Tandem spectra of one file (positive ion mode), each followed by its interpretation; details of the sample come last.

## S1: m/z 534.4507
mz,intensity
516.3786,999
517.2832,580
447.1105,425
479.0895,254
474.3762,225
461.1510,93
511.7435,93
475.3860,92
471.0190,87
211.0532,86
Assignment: Tentative composition C33H60NO4+. This scan alone may not settle the call. Much of the strong signal is not assigned to this ion. Elutes at 15.6 min.

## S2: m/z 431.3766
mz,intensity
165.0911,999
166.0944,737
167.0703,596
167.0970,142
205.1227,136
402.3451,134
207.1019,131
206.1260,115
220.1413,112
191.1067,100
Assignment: Small ions: 167.0703 C9H11O3+, 165.0911 C10H13O2+. Elutes at 15.7 min.

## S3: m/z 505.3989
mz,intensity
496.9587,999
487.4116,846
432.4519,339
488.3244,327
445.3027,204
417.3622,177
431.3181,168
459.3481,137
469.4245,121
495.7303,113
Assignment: Tentative composition C30H53N2O4+. This scan alone may not settle the call. Much of the strong signal is not assigned to this ion. Elutes at 15.7 min.

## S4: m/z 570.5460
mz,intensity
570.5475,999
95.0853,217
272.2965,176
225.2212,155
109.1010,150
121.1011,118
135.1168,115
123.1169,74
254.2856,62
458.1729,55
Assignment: Small ions: 135.1168 C10H15+, 123.1169 C9H15+, 121.1011 C9H13+, 109.1010 C8H13+, 95.0853 C7H11+. Elutes at 15.7 min.

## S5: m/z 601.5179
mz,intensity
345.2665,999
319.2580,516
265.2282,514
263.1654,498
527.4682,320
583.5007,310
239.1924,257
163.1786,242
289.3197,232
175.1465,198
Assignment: Tentative composition C39H69O4+. Much of the strong signal is not assigned to this ion. Elutes at 15.8 min.

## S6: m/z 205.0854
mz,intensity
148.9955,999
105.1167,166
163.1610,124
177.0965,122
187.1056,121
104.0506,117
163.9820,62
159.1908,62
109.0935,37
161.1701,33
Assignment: Tentative composition C12H13O3+. This scan alone may not settle the call. Much of the strong signal is not assigned to this ion. Elutes at 15.8 min.

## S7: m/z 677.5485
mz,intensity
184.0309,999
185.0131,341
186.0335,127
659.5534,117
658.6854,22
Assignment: Tentative composition C37H76N2O6P+. What was isolated is the M+2 isotope of that ion. Elutes at 15.9 min.

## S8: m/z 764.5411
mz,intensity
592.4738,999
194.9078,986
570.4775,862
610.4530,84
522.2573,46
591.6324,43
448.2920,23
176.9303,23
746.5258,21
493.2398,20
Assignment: Tentative composition C40H79NO10P+. This scan alone may not settle the call. Elutes at 15.9 min.

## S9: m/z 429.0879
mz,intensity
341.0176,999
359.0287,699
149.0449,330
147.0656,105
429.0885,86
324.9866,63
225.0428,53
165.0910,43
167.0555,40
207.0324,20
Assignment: Reads as siloxane background ion. Elutes at 16.2 min.

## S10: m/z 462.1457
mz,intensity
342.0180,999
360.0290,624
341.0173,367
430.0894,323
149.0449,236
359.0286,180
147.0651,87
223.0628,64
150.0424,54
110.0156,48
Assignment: Small ions: 149.0449 C5H9O5+, 147.0651 C6H11O4+. Elutes at 16.2 min.

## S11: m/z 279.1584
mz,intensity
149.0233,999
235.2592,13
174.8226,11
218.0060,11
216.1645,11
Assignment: Ion C16H23O4+, likely [M+H]+ of C16H22O4; structure open. Class: Benzene and substituted derivatives. Elutes at 16.3 min.
Assigned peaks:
149.0233 C8H5O3+ (loss of C8H18O)
Chance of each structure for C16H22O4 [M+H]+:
Dibutyl phthalate, CCCCOC(=O)c1ccccc1C(=O)OCCCC, p=0.30
Diisobutyl phthalate, CC(C)COC(=O)c1ccccc1C(=O)OCC(C)C, p=0.08
Octyl hydrogen phthalate, CCCCCCCCOC(=O)c1ccccc1C(=O)O, p=0.07
none of these, p=0.55

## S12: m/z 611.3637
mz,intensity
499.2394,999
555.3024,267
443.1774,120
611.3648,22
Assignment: Tentative composition C40H52O3P+. Class: Benzene and substituted derivatives. Elutes at 16.3 min.
Assigned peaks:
443.1774 C28H28O3P+ (loss of C12H24)
499.2394 C32H36O3P+ (loss of C8H16)
555.3024 C36H44O3P+ (loss of C4H8)
611.3648 precursor
Chance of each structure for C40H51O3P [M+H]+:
CC(C)(C)c1ccc(OP(Oc2ccc(-c3ccccc3)cc2)Oc2ccc(C(C)(C)C)cc2C(C)(C)C)c(C(C)(C)C)c1 (in silico), p=0.10
none of these, p=0.90

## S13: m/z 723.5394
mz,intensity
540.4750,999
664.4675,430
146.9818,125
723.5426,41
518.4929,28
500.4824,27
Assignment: A weak lead: SM 34:2;O2, C39H77N2O6P, [M+Na]+. Elutes at 16.4 min.
Assigned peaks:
146.9818 C2H5NaO4P+
540.4750 C34H63NNaO2+ (loss of C5H14NO4P)
664.4675 C36H68NNaO6P+ (loss of C3H9N)
723.5426 precursor

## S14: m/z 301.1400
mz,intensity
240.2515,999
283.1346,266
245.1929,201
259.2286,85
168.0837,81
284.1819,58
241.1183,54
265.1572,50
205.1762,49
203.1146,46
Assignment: Tentative composition C16H22NaO4+. This scan alone may not settle the call. Elutes at 16.5 min.

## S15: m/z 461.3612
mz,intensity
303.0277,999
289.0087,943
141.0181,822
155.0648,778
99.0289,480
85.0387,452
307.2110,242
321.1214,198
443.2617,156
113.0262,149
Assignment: Tentative composition C29H49O4+. This scan alone may not settle the call. Much of the strong signal is not assigned to this ion. Elutes at 16.6 min.

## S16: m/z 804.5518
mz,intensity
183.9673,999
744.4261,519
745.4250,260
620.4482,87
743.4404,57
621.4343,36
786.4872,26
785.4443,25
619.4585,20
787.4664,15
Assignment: The ion is C46H79NO8P+. This scan alone may not settle the call. Much of the strong signal is not assigned to this ion. Elutes at 16.6 min.

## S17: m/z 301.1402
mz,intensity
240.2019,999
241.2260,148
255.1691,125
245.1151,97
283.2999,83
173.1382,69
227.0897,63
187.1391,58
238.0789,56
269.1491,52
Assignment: The ion is C16H22NaO4+. Another ion of the same compound would help confirm this. Elutes at 16.9 min.

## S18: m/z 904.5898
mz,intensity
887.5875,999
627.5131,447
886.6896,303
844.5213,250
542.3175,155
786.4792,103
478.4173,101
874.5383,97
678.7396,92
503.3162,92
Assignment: Tentative composition C47H87NO13P+. This scan alone may not settle the call. Elutes at 17.0 min.
Assigned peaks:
887.5875 C47H86NO12P+•

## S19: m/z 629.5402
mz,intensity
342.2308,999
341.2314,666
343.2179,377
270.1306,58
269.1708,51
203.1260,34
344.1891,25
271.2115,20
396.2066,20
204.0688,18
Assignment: Tentative composition C41H71O4+. What was isolated is the M+2 isotope of that ion. Elutes at 17.1 min.

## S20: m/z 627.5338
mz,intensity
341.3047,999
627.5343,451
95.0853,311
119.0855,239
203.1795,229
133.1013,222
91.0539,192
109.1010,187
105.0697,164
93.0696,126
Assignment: Tentative composition C41H71O4+. Elutes at 17.1 min.
Assigned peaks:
91.0539 C7H7+
93.0696 C7H9+
95.0853 C7H11+
105.0697 C8H9+
109.1010 C8H13+
119.0855 C9H11+
133.1013 C10H13+
203.1795 C15H23+
341.3047 C21H41O3+
627.5343 precursor

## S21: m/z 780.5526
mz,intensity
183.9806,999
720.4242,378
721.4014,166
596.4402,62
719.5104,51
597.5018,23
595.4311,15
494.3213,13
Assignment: Tentative composition C44H79NO8P+. This scan alone may not settle the call. Elutes at 17.1 min.

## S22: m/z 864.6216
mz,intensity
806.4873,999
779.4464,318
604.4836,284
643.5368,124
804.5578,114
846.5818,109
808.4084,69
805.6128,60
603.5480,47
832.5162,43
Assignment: Tentative composition C46H90NO11S+. This scan alone may not settle the call. Much of the strong signal is not assigned to this ion. Elutes at 17.2 min.

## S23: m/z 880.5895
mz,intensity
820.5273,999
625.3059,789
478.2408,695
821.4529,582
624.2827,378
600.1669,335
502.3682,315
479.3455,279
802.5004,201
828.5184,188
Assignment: Tentative composition C45H87NO13P+. Elutes at 17.3 min.

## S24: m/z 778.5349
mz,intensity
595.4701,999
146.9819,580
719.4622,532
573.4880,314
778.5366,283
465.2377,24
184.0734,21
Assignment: Tentative composition C42H78NNaO8P+. Elutes at 17.4 min.
Assigned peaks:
146.9819 C2H5NaO4P+
573.4880 C37H65O4+
719.4622 C39H69NaO8P+ (loss of C3H9N)
778.5366 precursor

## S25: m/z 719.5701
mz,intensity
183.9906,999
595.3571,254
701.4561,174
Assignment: Tentative composition C39H80N2O7P+. This scan alone may not settle the call. Elutes at 17.5 min.

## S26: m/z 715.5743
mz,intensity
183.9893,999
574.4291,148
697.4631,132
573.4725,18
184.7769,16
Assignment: Tentative composition C40H80N2O6P+. This scan alone may not settle the call. Elutes at 17.5 min.

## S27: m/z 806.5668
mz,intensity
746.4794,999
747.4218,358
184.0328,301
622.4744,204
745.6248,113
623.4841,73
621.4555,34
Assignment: Tentative composition C46H81NO8P+. This scan alone may not settle the call. Much of the strong signal is not assigned to this ion. Elutes at 17.6 min.

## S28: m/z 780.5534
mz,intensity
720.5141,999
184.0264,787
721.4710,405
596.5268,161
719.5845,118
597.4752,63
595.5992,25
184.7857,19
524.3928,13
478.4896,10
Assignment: Tentative composition C44H79NO8P+. This scan alone may not settle the call. Elutes at 17.6 min.

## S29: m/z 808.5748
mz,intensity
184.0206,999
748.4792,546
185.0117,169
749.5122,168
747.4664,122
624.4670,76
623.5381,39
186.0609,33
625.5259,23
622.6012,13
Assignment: Tentative composition C46H81NO8P+. What was isolated is the M+2 isotope of that ion. Elutes at 17.6 min.

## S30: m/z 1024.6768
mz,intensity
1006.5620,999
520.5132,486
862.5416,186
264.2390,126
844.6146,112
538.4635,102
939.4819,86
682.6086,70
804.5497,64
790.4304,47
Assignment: Tentative composition C52H98NO18+. Much of the strong signal is not assigned to this ion. Elutes at 17.7 min.

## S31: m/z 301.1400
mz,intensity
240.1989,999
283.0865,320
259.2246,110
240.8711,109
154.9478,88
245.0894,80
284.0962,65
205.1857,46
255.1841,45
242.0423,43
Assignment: Tentative composition C16H22NaO4+. Another ion of the same compound would help confirm this. Elutes at 17.7 min.

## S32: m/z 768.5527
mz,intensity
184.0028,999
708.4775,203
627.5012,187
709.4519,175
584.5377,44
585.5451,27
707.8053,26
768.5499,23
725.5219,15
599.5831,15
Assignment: Tentative composition C43H79NO8P+. Elutes at 17.8 min.

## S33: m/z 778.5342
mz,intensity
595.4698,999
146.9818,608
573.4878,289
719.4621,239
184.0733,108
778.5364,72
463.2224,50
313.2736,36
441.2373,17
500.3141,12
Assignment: Tentative composition C42H78NNaO8P+. Class: Glycerophospholipids. Elutes at 17.9 min.
Assigned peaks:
146.9818 C2H5NaO4P+
463.2224 C23H37NaO6P+
573.4878 C37H65O4+
719.4621 C39H69NaO8P+ (loss of C3H9N)
778.5364 precursor

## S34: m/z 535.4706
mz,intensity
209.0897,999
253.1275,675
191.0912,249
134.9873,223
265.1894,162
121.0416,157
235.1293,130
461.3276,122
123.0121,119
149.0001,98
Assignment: The ion is C34H63O4+. This scan alone may not settle the call. Much of the strong signal is not assigned to this ion. Elutes at 17.9 min.

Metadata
Acquired on: LTQ Velos ETD
Study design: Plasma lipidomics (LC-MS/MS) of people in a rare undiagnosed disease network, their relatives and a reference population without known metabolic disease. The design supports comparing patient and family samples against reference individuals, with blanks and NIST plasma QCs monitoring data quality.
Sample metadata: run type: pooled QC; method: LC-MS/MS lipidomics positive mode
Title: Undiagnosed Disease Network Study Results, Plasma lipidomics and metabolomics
